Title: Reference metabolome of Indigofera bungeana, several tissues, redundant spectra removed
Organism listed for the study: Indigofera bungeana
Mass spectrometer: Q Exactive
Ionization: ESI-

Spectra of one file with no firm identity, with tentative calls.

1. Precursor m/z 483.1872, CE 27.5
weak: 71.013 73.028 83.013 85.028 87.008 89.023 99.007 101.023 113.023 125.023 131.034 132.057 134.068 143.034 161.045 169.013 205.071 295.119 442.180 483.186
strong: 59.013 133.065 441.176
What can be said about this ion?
Likely formula C23H32O11 ([M-H]-, ion C23H31O11-).

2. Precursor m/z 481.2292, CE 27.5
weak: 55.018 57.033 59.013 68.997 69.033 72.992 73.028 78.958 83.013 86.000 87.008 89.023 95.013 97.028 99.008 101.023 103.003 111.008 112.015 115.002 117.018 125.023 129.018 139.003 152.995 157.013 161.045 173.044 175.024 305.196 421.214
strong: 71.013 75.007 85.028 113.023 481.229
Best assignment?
Formula candidates: C22H33N4O8- (92% of fragment height).

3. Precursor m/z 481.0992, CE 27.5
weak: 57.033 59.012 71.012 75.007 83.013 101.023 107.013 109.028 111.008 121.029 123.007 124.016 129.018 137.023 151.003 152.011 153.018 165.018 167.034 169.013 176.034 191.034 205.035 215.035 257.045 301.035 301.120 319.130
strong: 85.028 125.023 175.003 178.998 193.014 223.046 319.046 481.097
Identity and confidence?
[M-H]- of C21H22O13; a weak lead is O=C1c2c(O)cc(OC3OC(CO)C(O)C(O)C3O)cc2OC(c2cc(O)c(O)c(O)c2)C1O or something close to it. (p = 0.50).
Peak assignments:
121.029 C7H5O2-
129.018 C5H5O4-
137.023 C7H5O3-
167.034 C8H7O4-
169.013 C7H5O5-
191.034 C10H7O4-
193.014 C9H5O5-
205.035 C7H9O7-
215.035 C12H7O4-
223.046 C7H11O8-
301.035 C15H9O7-
319.046 C15H11O8-
481.097 C21H21O13- precursor

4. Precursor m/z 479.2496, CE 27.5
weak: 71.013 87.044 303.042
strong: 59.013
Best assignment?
Best ion formula, uncertain: C22H39O11-. This spectrum alone may not be enough to confirm it.

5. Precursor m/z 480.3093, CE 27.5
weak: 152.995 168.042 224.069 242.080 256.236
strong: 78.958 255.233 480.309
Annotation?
Likely formula C23H48NO7P ([M-H]-, ion C23H47NO7P-). (p = 0.99).
Peak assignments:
224.069 C7H15NO5P-
255.233 C16H31O2-
480.309 C23H47NO7P- precursor
Structure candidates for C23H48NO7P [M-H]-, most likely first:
CCCCCCCCCCCCCCCC(=O)OCC(O)COP(=O)(O)OCCN(C)C, p=30%
none of these, p=70%

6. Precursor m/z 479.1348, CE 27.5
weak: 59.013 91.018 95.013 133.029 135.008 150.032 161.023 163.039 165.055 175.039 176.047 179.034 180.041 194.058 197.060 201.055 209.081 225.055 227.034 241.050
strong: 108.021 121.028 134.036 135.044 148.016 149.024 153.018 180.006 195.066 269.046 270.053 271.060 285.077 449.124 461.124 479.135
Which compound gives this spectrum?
Neutral losses: H2O to 461.124, CH2O to 449.124. By mass alone: 108.021 C4H2N3O-.

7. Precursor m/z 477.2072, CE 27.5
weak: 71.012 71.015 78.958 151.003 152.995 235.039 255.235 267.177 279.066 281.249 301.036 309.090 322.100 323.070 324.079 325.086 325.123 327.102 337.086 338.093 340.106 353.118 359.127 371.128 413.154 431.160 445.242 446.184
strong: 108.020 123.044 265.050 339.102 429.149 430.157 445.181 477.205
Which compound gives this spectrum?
Neutral losses: CH4O to 445.181. By mass alone: 108.020 C4H2N3O-.

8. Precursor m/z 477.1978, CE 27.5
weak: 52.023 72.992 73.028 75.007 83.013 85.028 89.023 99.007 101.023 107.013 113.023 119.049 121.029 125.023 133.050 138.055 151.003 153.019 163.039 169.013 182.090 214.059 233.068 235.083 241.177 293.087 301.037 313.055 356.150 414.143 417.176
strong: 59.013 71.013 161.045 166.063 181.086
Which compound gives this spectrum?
Best ion formula, uncertain: C21H33O12-. This spectrum alone may not be enough to confirm it.

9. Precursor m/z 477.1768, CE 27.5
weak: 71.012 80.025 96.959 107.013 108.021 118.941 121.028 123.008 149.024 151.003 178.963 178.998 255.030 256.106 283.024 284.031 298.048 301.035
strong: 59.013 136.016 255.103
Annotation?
Best ion formula, uncertain: C24H29O10-. (p = 0.85).
Peak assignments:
136.016 C7H4O3-•
255.103 C16H15O3-
301.035 C15H9O7-

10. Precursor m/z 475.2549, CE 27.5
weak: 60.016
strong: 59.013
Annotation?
Best ion formula, uncertain: C23H39O10-.

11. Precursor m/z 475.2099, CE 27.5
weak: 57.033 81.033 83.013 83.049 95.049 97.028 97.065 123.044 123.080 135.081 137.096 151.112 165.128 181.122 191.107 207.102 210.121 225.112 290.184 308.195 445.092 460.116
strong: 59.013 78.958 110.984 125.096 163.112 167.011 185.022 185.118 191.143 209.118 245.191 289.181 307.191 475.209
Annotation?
Likely formula C22H37O9P ([M-H]-, ion C22H36O9P-). (p = 0.75).
Peak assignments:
125.096 C8H13O-
151.112 C10H15O-
163.112 C11H15O-
167.011 C4H8O5P-
185.022 C4H10O6P-
185.118 C10H17O3-
191.107 C12H15O2-
191.143 C13H19O-
207.102 C12H15O3-
209.118 C12H17O3-
225.112 C12H17O4-
245.191 C17H25O-
289.181 C18H25O3-
307.191 C18H27O4-
475.209 C22H36O9P- precursor

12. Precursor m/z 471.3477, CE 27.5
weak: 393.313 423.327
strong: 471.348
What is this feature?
[M-H]- of C30H48O4; probably Corosolic acid, CC1CCC2(C(=O)O)CCC3(C)C(=CCC4C5(C)CC(O)C(O)C(C)(C)C5CCC43C)C2C1C or a near isomer. (p = 0.80).
Peak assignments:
423.327 C29H43O2- (loss of CH4O2)
471.348 C30H47O4- precursor
Structure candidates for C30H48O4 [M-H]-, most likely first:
Maslinic acid, CC1(C)CCC2(C(=O)O)CCC3(C)C(=CCC4C5(C)CC(O)C(O)C(C)(C)C5CCC43C)C2C1, p=30%
Corosolic acid, CC1CCC2(C(=O)O)CCC3(C)C(=CCC4C5(C)CC(O)C(O)C(C)(C)C5CCC43C)C2C1C, p=29%
Hederagenin, CC1(C)CCC2(C(=O)O)CCC3(C)C(=CCC4C5(C)CCC(O)C(C)(CO)C5CCC43C)C2C1, p=9%
24-hydroxyursolic acid, CC1CCC2(C(=O)O)CCC3(C)C(=CCC4C5(C)CCC(O)C(C)(CO)C5CCC43C)C2C1C, p=4%
Kaneric acid, CC1CCC2(C(=O)O)CCC3(C)C(=CCC4C5(C)C(O)CC(O)C(C)(C)C5CCC43C)C2C1C, p=3%
none of these, p=25%

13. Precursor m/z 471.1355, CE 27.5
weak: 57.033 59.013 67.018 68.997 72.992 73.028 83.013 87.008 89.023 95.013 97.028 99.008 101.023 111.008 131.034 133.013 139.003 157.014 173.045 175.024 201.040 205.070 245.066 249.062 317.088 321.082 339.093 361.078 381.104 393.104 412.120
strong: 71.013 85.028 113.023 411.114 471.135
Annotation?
Neutral losses: C2H4O2 to 411.114, C5H8O4 to 339.093.

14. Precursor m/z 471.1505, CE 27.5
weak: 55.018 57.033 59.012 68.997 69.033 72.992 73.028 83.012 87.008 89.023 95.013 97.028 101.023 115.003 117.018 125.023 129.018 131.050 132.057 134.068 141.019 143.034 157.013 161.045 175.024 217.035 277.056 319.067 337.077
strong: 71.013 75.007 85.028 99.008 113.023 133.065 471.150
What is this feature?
Likely formula C21H28O12 ([M-H]-, ion C21H27O12-).

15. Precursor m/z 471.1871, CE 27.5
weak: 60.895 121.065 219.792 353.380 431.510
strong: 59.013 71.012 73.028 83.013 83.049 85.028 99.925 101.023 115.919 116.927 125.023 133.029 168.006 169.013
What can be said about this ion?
The ion is C22H31O11-.

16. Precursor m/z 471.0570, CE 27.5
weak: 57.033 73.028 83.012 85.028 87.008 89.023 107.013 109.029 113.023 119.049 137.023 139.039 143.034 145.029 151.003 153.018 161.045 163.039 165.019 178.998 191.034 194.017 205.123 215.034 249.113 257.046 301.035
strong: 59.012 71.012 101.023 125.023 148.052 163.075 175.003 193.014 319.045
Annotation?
Formula candidates: C18H20ClN4O5S2- (100% of fragment height).
